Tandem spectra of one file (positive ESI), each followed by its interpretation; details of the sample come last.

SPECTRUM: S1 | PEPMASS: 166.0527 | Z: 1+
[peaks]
55.8957 50
56.0503 172 = C3H6N+
73.0243 56
74.0243 661 = C2H4NO2+ (loss of C3H8OS)
76.0288 73
77.0228 129 = C2H5O3+ (loss of C3H7NS)
96.0447 490 = C5H6NO+ (loss of H6O2S)
102.0553 64 = C4H8NO2+ (loss of CH4OS)
114.8517 68
126.0548 230
138.0547 999
151.0220 82
END
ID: Composition C5H12NO3S+; not identified further. (p = 0.94). tR 1.8 min.

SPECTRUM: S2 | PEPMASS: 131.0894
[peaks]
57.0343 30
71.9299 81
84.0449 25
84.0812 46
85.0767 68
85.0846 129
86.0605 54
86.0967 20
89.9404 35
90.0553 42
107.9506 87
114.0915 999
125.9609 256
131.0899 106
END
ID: Tentative composition C6H12NO2+. What was isolated is the M+1 isotope of that ion. tR 2.0 min.

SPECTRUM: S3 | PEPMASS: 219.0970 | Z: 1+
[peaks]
84.0449 207 = C4H6NO+
90.0554 33
102.0552 192 = C4H8NO2+
130.0497 288 = C5H8NO3+ (loss of C3H7NO2)
148.0601 999 = C5H10NO4+ (loss of C3H5NO)
155.0811 21
173.0918 52 = C7H13N2O3+ (loss of CH2O2)
184.0600 52 = C8H10NO4+ (loss of H2O + NH3)
201.0865 75 = C8H13N2O4+ (loss of H2O)
219.0970 142 = precursor
END
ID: Likely Alanine glutamate, CC(N)C(=O)NC(CCC(=O)O)C(=O)O or a close isomer (C8H14N2O5, [M+H]+). Class: Carboxylic acids and derivatives. (p = 0.82). tR 1.9 min.
Candidates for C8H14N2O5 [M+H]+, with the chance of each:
  Alanine glutamate, CC(N)C(=O)NC(CCC(=O)O)C(=O)O 0.82
  something else 0.18

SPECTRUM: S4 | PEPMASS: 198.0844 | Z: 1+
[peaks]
85.0290 16
95.0606 10
119.8646 9
137.0687 14
138.0523 308 = C5H9NNaO2+ (loss of CH4N2O)
153.0632 442 = C5H10N2NaO2+ (loss of CH3NO)
155.0789 105 = C5H12N2NaO2+ (loss of HNCO)
170.1566 10
180.0748 19 = C6H11N3NaO2+ (loss of H2O)
181.0580 253 = C6H10N2NaO3+ (loss of NH3)
198.0845 999 = precursor
END
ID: Likely Citrulline, NC(=O)NCCCC(N)C(=O)O (C6H13N3O3, [M+Na]+). (p = 0.89). tR 1.8 min.
Candidates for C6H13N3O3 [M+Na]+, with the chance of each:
  Citrulline, NC(=O)NCCCC(N)C(=O)O 0.89
  something else 0.11

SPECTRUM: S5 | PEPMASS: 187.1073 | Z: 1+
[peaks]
56.0502 30
60.0815 50 = C3H10N+
70.0658 338 = C4H8N+
70.9006 36
72.0815 775 = C4H10N+
84.0813 641 = C5H10N+
100.0396 164 = C4H6NO2+ (loss of C4H9NO)
101.0237 96 = C4H5O3+ (loss of C4H10N2)
101.0301 42
112.0759 474 = C6H10NO+ (loss of C2H5NO2)
113.0574 34
115.0867 133 = C5H11N2O+ (loss of C3H4O2)
126.0912 642 = C7H12NO+ (loss of CH3NO2)
129.1024 253 = C6H13N2O+ (loss of C2H2O2)
130.0495 116 = C5H8NO3+ (loss of C3H7N)
130.0861 251 = C6H12NO2+ (loss of C2H3NO)
143.1185 62 = C7H15N2O+ (loss of CO2)
145.1411 51
154.0860 507
171.1126 155
172.0964 999
END
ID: Composition C8H15N2O3+; not identified further. (p = 0.99). tR 2.0 min.
Candidates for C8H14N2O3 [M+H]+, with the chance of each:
  H-pro-ala-oh, CC(NC(=O)C1CCCN1)C(=O)O 0.18
  something else 0.82

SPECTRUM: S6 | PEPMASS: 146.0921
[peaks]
58.0658 36
60.0816 519 = C3H10N+ (loss of C2H2N2O2)
70.0658 29
73.0654 23
74.0243 226 = C2H4NO2+ (loss of C3H8N2)
82.0658 41
86.0605 38
87.0445 999 = C4H7O2+ (loss of CH5N3)
88.0398 181 = C3H6NO2+ (loss of C2H6N2)
100.0759 71
128.0706 68
146.0922 103 = precursor
END
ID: C5H12N3O2+; most likely C5H11N3O2 as [M+H]+. No structure assigned. (p = 0.81). tR 1.9 min.
Candidates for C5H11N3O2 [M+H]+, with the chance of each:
  4-guanidinobutanoic acid, NC(N)=NCCCC(=O)O 0.24
  4-(hydrazinylmethylideneamino)butanoic acid, NN=CNCCCC(=O)O 0.06
  something else 0.70

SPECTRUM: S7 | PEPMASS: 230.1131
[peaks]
70.0658 151 = C4H8N+
87.0558 123 = C3H7N2O+
116.0707 310 = C5H10NO2+
125.0709 158 = C6H9N2O+
127.0323 30
153.0654 23
171.0760 414 = C7H11N2O3+ (loss of C2H5NO)
195.0760 326 = C9H11N2O3+ (loss of H2O + NH3)
196.0600 999
212.1024 64
213.0865 326 = C9H13N2O4+ (loss of NH3)
230.1133 70 = precursor
END
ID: Composition C9H16N3O4+; not identified further. Class: Carboxylic acids and derivatives. (p = 1.00). tR 2.0 min.

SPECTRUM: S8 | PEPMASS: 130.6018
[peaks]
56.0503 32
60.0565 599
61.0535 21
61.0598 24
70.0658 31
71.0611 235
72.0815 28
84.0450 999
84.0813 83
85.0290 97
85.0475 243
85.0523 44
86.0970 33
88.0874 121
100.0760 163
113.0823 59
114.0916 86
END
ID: No annotation. tR 1.8 min.

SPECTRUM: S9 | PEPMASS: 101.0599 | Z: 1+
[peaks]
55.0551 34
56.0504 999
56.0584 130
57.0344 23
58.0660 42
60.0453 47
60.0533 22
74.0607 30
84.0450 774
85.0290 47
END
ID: C5H9O2+; most likely C5H8O2 as [M+H]+. No structure assigned. Much of the strong signal is not assigned to this ion. tR 1.9 min.

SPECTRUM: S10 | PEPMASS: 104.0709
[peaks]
58.0659 90 = C3H8N+ (loss of CH2O2)
60.0816 434 = C3H10N+ (loss of CO2)
69.0342 201 = C4H5O+ (loss of H2O + NH3)
86.0605 283 = C4H8NO+ (loss of H2O)
87.0445 999 = C4H7O2+ (loss of NH3)
104.0711 78 = precursor
END
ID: Likely gamma-Aminobutyric acid, NCCCC(=O)O (C4H9NO2, [M+H]+). (p = 0.73). tR 1.8 min.
Candidates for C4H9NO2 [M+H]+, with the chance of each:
  gamma-Aminobutyric acid, NCCCC(=O)O 0.73
  something else 0.27

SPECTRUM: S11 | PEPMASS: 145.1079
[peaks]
57.0343 28
57.0709 25
60.0565 133
61.0291 35
69.0342 92
71.0497 29
81.0340 25
85.0290 189
86.0605 999 = C4H8NO+ (piece *CCCC(N)=O)
89.0601 38
97.0287 56
99.0443 56
100.0761 38
103.0758 21
109.0288 20
116.0345 24
127.0389 30
128.0817 253 = C5H10N3O+ (loss of NH3)
145.1078 318 = precursor
END
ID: Likely 4-guanidinobutanamide, NC(=O)CCCN=C(N)N (C5H12N4O, [M+H]+). (p = 0.78). tR 1.8 min.
Candidates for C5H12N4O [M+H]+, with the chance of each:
  4-guanidinobutanamide, NC(=O)CCCN=C(N)N 0.78
  something else 0.22

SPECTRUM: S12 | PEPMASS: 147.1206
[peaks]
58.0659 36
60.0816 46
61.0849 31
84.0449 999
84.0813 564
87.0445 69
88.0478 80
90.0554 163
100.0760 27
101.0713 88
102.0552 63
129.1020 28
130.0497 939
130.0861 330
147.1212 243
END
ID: Composition C7H16NO2+; not identified further. What was isolated is the M+1 isotope of that ion. (p = 0.95). tR 1.8 min.

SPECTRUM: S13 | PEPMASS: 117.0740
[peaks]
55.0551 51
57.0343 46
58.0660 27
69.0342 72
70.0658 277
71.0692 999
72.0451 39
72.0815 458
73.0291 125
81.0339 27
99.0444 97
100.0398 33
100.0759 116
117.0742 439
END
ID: Precursor loses CH2O2 to 71.0692. tR 2.0 min.

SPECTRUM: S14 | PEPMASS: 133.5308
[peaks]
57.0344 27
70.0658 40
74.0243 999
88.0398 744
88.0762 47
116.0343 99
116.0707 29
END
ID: Unknown. tR 1.9 min.

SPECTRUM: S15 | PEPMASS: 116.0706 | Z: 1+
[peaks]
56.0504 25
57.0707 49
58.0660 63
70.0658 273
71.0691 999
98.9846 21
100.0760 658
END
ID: Composition C5H10NO2+; not identified further. May be an in-source fragment. Much of the strong signal is not assigned to this ion. tR 1.8 min.

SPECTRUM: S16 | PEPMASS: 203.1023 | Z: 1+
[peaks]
60.0452 290 = C2H6NO+
70.0658 169 = C4H8N+
100.0760 66 = C5H10NO+
116.0707 999 = C5H10NO2+ (loss of C3H5NO2)
157.0969 29
185.0917 63 = C8H13N2O3+ (loss of H2O)
203.1021 280 = precursor
END
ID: Likely Ser-Pro, NC(CO)C(=O)N1CCCC1C(=O)O or a close isomer (C8H14N2O4, [M+H]+). (p = 0.71). tR 2.0 min.
Candidates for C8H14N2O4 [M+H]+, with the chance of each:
  Ser-Pro, NC(CO)C(=O)N1CCCC1C(=O)O 0.71
  something else 0.29

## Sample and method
Instrument: Q Exactive
Material: sewage sludge
Method: iterative inclusion list acquisition
Data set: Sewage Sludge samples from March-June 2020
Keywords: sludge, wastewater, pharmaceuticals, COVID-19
